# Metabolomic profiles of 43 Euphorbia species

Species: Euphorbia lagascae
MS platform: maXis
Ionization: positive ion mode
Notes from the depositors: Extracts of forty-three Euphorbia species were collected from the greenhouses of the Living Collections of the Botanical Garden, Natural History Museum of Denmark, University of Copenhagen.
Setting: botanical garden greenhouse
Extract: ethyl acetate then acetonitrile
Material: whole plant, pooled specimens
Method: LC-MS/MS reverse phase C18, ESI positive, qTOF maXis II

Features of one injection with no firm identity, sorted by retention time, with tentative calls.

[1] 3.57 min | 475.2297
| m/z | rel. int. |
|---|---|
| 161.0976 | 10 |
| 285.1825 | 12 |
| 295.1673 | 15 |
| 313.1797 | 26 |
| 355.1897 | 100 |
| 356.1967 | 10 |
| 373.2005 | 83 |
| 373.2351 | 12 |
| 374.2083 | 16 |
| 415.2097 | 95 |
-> Best ion formula, uncertain: C26H35O8+. This ion alone may not settle the call.

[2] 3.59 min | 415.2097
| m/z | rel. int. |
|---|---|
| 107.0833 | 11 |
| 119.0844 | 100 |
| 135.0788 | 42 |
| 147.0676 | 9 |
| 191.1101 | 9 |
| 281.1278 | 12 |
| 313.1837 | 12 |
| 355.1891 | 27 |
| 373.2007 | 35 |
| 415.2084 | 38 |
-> Likely formula C24H30O6 ([M+H]+, ion C24H31O6+).
Candidates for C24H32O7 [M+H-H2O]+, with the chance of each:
  COCC(Cc1ccc(OC)c(OC)c1)C(COC)Cc1cc(OC)c2c(c1)OCO2: 13%
  other: 87%
Assigned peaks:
  119.0844 C9H11+
  135.0788 C9H11O+
  355.1891 C22H27O4+ (loss of C2H4O2)
  415.2084 C24H31O6+ (precursor)

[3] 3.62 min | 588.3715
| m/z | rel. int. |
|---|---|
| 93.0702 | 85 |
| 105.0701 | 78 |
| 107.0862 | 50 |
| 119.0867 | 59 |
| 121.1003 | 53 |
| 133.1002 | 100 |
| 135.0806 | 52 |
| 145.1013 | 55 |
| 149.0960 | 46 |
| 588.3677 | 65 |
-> No formula scored well. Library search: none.

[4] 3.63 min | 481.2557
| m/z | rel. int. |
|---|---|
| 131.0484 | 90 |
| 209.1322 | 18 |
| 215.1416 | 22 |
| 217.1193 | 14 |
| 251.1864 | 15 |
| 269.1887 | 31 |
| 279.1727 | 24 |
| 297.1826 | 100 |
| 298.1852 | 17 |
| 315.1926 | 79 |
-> No formula scored well. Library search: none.

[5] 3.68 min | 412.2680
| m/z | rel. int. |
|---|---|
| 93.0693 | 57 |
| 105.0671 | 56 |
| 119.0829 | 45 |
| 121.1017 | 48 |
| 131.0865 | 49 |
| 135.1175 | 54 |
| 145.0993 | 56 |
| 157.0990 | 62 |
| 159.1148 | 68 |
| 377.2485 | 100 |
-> Best ion formula, uncertain: C22H38NO6+.

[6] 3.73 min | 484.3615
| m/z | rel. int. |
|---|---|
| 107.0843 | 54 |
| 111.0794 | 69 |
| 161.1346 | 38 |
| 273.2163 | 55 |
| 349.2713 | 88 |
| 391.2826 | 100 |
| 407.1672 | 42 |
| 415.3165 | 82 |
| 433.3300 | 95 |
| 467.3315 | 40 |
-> Best ion formula, uncertain: C27H50NO6+.

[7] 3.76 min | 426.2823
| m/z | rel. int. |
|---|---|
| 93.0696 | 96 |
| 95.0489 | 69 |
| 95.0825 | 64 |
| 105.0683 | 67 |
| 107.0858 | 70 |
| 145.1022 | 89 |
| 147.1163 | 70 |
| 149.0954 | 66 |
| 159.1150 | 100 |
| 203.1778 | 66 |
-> Best ion formula, uncertain: C23H40NO6+.

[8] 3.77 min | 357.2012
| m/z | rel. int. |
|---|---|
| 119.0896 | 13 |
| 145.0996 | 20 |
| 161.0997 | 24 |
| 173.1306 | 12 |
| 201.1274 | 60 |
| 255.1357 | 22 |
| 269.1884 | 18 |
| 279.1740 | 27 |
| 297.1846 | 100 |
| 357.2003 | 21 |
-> By mass alone: 173.1306 C13H17+, 145.0996 C11H13+. No formula scored well. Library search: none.

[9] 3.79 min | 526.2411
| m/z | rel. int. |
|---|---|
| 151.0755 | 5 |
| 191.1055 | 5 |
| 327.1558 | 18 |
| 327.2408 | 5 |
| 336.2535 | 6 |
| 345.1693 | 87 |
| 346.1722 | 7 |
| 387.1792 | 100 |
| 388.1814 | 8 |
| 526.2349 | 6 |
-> Best ion formula, uncertain: C29H36NO8+.
Assigned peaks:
  191.1055 C12H15O2+
  327.1558 C20H23O4+ (loss of C9H13NO4)
  345.1693 C23H23NO2+•
  526.2349 C29H36NO8+ (precursor)

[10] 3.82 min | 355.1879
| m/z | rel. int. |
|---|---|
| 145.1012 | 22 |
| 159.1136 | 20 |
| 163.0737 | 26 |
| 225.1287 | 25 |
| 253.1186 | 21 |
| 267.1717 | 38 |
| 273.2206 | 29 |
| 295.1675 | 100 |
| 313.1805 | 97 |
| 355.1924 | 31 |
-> Best ion formula, uncertain: C22H27O4+. Possibly formed in the source.

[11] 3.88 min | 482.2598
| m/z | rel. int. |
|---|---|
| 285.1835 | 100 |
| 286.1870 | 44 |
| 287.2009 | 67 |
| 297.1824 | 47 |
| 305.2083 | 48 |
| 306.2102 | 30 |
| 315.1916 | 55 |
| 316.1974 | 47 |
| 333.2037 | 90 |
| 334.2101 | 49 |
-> No formula scored well. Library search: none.

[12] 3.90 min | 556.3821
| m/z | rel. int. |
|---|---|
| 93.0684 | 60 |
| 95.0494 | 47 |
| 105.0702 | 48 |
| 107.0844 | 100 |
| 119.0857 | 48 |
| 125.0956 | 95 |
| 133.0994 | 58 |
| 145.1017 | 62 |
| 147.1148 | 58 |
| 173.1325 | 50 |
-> Best ion formula, uncertain: C30H54NO8+. This ion alone may not settle the call.

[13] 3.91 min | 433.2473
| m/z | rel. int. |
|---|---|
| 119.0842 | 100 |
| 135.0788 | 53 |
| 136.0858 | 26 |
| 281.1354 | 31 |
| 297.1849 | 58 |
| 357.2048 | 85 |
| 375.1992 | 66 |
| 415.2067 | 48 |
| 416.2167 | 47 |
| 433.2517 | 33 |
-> Best ion formula, uncertain: C27H33N2O3+.
Assigned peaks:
  119.0842 C9H11+
  135.0788 C9H11O+
  357.2048 C25H27NO+•
  416.2167 C27H30NO3+ (loss of NH3)

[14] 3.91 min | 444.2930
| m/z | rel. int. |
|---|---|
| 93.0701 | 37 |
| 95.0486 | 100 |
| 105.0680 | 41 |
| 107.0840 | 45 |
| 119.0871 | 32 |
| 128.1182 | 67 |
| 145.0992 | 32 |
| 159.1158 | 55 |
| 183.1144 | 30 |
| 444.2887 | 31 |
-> By mass alone: 159.1158 C12H15+, 145.0992 C11H13+, 107.0840 C8H11+, 95.0486 C6H7O+. No formula scored well. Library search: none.

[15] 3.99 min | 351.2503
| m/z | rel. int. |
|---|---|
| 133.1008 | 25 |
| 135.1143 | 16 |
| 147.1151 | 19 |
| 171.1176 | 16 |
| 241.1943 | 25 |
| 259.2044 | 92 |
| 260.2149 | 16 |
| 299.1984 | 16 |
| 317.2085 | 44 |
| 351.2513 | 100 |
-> Candidate ion formulas, none certain: C21H35O4+ (57% of fragment height). The first would be C21H34O4 as [M+H]+. If C21H35O4+: assigned ions: 317.2085 C20H29O3+, 299.1984 C20H27O2+, 259.2044 C18H27O+, 241.1943 C18H25+. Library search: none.

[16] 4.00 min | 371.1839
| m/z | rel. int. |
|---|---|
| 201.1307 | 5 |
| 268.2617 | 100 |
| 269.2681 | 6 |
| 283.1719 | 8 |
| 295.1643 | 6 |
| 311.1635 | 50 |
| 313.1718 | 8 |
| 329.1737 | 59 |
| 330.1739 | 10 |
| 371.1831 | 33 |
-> Best ion formula, uncertain: C22H27O5+.
Assigned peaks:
  311.1635 C20H23O3+ (loss of C2H4O2)
  329.1737 C20H25O4+ (loss of C2H2O)
  371.1831 C22H27O5+ (precursor)

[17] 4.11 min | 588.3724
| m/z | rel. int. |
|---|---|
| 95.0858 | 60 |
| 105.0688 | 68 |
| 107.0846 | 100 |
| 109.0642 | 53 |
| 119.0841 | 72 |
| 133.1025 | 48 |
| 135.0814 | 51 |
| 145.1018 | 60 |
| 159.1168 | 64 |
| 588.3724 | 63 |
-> By mass alone: 119.0841 C9H11+, 109.0642 C7H9O+, 107.0846 C8H11+, 105.0688 C8H9+. No formula scored well. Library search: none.

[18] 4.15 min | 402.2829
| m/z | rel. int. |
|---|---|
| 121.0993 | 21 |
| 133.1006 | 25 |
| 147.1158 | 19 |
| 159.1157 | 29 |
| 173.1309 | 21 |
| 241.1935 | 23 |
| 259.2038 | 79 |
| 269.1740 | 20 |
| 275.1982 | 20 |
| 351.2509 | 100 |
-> Likely formula C21H36O6 ([M+NH4]+, ion C21H40NO6+).
Assigned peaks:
  159.1157 C12H15+
  173.1309 C13H17+
  241.1935 C18H25+ (loss of C3H15NO6)
  259.2038 C18H27O+ (loss of C3H13NO5)
  269.1740 C15H25O4+ (loss of C6H15NO2)
  275.1982 C18H27O2+ (loss of C3H13NO4)

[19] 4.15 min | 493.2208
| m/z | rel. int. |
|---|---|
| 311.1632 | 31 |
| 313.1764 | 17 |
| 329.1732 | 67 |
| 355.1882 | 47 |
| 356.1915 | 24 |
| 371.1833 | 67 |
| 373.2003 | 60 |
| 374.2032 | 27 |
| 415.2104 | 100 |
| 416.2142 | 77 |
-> Best ion formula, uncertain: C29H33O7+.

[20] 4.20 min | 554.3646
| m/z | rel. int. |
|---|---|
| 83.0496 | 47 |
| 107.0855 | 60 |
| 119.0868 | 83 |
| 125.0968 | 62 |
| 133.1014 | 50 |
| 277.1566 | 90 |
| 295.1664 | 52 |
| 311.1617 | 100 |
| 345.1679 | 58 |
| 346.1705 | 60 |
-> Best ion formula, uncertain: C30H52NO8+. This scan alone may not settle the call.

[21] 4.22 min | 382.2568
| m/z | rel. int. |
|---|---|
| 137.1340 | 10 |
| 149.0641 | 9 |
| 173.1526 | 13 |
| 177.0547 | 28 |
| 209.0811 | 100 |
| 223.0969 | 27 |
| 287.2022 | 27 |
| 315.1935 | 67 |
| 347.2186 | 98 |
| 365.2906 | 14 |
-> Precursor loses H2O + NH3 to 347.2186. By mass alone: 173.1526 C10H21O2+. No formula scored well. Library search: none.

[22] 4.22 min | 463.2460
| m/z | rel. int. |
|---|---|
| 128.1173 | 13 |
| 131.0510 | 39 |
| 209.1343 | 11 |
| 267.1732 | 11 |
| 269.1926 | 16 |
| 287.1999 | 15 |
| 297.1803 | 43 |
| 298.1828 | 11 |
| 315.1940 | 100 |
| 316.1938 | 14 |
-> Candidate ion formulas, none certain: C21H39N2O7S+ (81% of fragment height). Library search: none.

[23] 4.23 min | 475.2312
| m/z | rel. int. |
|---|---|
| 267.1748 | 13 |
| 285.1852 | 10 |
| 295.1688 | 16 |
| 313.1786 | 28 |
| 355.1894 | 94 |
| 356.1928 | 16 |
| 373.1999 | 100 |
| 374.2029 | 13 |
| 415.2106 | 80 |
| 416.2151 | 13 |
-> Likely formula C26H34O8 ([M+H]+, ion C26H35O8+).
Assigned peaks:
  313.1786 C20H25O3+ (loss of C6H10O5)
  355.1894 C22H27O4+ (loss of C4H8O4)
  373.1999 C22H29O5+ (loss of C4H6O3)
  415.2106 C24H31O6+ (loss of C2H4O2)

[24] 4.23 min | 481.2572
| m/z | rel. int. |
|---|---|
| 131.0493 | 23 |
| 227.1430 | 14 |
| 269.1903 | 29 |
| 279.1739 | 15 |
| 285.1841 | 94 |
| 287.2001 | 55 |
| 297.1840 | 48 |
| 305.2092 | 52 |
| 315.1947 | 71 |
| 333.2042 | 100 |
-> No formula scored well. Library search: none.

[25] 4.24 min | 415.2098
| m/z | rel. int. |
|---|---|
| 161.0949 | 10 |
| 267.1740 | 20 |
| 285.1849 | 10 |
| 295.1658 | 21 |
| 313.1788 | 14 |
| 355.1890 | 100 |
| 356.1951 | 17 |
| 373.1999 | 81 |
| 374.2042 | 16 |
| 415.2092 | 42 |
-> Best ion formula, uncertain: C24H31O6+.
Assigned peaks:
  161.0949 C11H13O+
  295.1658 C20H23O2+ (loss of C4H8O4)
  313.1788 C20H25O3+ (loss of C4H6O3)
  355.1890 C22H27O4+ (loss of C2H4O2)
  373.1999 C22H29O5+ (loss of C2H2O)
  415.2092 C24H31O6+ (precursor)

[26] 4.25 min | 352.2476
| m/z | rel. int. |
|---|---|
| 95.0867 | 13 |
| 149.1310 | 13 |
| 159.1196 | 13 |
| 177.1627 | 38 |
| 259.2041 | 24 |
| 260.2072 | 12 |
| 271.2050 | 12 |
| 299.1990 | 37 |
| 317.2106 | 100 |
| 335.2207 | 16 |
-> The ion is C20H34NO4+.
Assigned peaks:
  177.1627 C13H21+ (loss of C7H13NO4)
  259.2041 C18H27O+ (loss of C2H7NO3)
  271.2050 C19H27O+ (loss of CH7NO3)
  299.1990 C20H27O2+ (loss of 2 H2O + NH3)
  335.2207 C20H31O4+ (loss of NH3)

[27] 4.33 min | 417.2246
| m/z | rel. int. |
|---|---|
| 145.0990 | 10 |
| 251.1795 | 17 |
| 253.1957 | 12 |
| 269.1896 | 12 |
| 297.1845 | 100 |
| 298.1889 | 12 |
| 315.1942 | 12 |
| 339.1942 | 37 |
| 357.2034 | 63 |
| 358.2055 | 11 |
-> Likely formula C24H32O6 ([M+H]+, ion C24H33O6+).

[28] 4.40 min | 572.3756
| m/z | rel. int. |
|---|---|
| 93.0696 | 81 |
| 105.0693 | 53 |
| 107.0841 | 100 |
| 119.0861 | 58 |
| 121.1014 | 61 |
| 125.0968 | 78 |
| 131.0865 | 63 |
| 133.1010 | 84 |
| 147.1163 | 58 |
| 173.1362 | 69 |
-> Best ion formula, uncertain: C30H54NO9+. This scan alone may not settle the call.

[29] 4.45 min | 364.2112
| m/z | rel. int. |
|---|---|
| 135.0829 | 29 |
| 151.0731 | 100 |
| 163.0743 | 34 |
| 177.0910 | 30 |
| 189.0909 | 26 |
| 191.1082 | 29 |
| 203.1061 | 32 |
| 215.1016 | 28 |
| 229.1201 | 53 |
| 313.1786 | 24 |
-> The ion is C20H30NO5+. This scan alone may not settle the call.

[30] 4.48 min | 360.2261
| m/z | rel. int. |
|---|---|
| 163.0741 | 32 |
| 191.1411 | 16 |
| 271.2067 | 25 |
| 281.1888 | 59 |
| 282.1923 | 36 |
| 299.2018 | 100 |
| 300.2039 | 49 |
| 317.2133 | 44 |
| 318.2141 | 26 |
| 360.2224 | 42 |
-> Precursor loses C2H2O to 318.2141. No formula scored well. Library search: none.

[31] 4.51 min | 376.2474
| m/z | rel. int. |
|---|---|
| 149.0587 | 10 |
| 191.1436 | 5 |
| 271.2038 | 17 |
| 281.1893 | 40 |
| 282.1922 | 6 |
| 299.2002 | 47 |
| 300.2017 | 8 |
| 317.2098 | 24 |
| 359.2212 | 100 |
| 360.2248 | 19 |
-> Likely formula C22H30O4 ([M+NH4]+, ion C22H34NO4+).

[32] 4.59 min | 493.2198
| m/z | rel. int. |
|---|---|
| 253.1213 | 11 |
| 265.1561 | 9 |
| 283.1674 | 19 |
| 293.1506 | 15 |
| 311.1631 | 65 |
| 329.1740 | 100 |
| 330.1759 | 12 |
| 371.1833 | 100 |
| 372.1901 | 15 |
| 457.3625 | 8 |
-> Likely formula C29H32O7 ([M+H]+, ion C29H33O7+).
Candidates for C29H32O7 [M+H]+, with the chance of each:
  Anthoptilide D, CC(=O)OC1C(=O)C=C(C)C2CC3=C(C)C(=O)OC3C=C(C)CCC(OC(=O)c3ccccc3)C21C: 17%
  other: 83%
Assigned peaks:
  253.1213 C17H17O2+
  265.1561 C19H21O+
  283.1674 C19H23O2+
  293.1506 C20H21O2+
  311.1631 C20H23O3+ (loss of C9H10O4)
  329.1740 C20H25O4+ (loss of C9H8O3)
  371.1833 C22H27O5+ (loss of C7H6O2)
  372.1901 C22H28O5+•

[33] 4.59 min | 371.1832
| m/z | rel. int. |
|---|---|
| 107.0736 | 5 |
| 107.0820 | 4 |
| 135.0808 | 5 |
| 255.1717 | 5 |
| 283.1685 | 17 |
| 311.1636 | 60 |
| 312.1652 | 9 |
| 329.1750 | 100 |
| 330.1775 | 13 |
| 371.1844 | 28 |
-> Best ion formula, uncertain: C22H27O5+. Possibly formed in the source.

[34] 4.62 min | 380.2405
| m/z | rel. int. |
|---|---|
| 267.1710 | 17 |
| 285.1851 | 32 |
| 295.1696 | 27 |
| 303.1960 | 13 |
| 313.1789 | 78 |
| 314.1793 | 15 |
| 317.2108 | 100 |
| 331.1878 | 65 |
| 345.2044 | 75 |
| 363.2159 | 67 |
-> No formula scored well. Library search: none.
